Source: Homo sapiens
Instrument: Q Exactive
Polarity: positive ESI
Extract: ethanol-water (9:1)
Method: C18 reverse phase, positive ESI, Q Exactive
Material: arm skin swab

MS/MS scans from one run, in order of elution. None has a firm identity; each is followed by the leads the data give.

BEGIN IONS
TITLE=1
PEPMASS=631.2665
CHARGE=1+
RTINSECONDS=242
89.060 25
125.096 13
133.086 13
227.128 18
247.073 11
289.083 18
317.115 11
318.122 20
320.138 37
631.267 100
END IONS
Low-mass fragments fit 89.060 C4H9O2+. Commonly read as 89.060 (polyethylene glycol unit), though other structures fit. No confident formula. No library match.

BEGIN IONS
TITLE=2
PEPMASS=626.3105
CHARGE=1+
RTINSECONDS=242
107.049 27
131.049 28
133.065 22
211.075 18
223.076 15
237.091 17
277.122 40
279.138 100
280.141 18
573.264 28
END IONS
Tentative formulas, best first: C31H49NO10P+ 0.21; C38H44NO7+ 0.12. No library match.

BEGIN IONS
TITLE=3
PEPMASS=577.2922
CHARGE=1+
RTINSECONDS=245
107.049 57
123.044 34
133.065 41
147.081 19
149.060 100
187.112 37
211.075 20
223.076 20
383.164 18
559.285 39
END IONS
Tentative formulas, best first: C38H41O5+ 0.42; C33H41N2O7+ 0.18; C36H42NaO5+ 0.09. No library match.

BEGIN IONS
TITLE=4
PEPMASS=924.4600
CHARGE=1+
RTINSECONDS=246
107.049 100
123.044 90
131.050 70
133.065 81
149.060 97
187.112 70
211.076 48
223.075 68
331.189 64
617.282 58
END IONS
No confident formula. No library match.

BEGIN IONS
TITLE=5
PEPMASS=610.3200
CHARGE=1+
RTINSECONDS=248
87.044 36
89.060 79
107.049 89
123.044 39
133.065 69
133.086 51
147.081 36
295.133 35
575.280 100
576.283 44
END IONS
Low-mass fragments fit 89.060 C4H9O2+, 87.044 C4H7O2+. Commonly read as 89.060 (polyethylene glycol unit), though other structures fit. No confident formula. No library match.

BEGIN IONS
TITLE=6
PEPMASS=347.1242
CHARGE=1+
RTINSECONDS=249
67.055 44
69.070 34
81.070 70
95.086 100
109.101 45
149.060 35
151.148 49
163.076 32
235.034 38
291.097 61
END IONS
Low-mass fragments fit 151.148 C11H19+, 109.101 C8H13+, 95.086 C7H11+, 81.070 C6H9+, 69.070 C5H9+, 67.055 C5H7+. Tentative formulas, best first: C17H19N2O6+ 0.44. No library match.

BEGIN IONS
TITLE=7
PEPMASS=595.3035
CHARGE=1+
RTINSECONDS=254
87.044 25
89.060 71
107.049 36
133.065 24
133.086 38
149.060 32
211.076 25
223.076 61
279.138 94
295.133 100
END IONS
Tentative formulas, best first: C31H48O9P+ 0.53. The first would be C31H47O9P as [M+H]+. If C31H48O9P+: peaks explained: 279.138 C19H19O2+, 223.076 C15H11O2+, 211.076 C14H11O2+, 149.060 C9H9O2+, 133.065 C9H9O+, 107.049 C7H7O+, 87.044 C4H7O2+. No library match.

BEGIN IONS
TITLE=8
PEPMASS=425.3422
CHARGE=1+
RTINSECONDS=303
57.070 95 C4H9+
69.070 65 C5H9+
71.086 80 C5H11+
81.070 73 C6H9+
85.101 73 C6H13+
95.086 100 C7H11+
109.101 54 C8H13+
135.117 47 C10H15+
180.990 48
425.345 89 C29H45O2+ precursor
END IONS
Ion formula C29H45O2+; adduct and structure open. This scan alone may not settle the call. (p = 0.92)

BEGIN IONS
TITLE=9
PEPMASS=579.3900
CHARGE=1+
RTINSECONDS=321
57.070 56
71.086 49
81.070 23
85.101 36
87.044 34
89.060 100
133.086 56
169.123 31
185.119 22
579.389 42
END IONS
Low-mass fragments fit 89.060 C4H9O2+, 87.044 C4H7O2+, 85.101 C6H13+, 81.070 C6H9+, 71.086 C5H11+, 57.070 C4H9+. Commonly read as 89.060 (polyethylene glycol unit), though other structures fit. No confident formula. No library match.

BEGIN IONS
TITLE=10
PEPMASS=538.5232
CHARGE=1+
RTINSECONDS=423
252.270 9 C17H34N+
264.268 100 C18H34N+
265.272 16
281.295 15
282.278 60 C18H36NO+
283.282 13
299.305 10
END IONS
Likely the lipid Cer 34:1;O2 (C34H67NO3, [M+H]+). (p = 0.77)

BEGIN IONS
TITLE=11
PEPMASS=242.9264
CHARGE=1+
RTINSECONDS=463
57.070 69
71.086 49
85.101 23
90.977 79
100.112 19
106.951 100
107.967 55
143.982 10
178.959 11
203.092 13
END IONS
Likely inorganic or metal-containing ion. (p = 0.80)

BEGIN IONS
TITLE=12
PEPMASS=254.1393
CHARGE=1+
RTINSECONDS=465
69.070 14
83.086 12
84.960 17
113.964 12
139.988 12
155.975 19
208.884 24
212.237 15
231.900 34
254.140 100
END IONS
Low-mass fragments fit 83.086 C6H11+, 69.070 C5H9+. No confident formula. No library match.

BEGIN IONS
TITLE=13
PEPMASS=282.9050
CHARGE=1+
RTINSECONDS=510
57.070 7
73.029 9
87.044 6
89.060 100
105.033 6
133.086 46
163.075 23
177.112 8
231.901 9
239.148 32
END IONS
Low-mass fragments fit 73.029 C3H5O2+, 57.070 C4H9+. No confident formula. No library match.
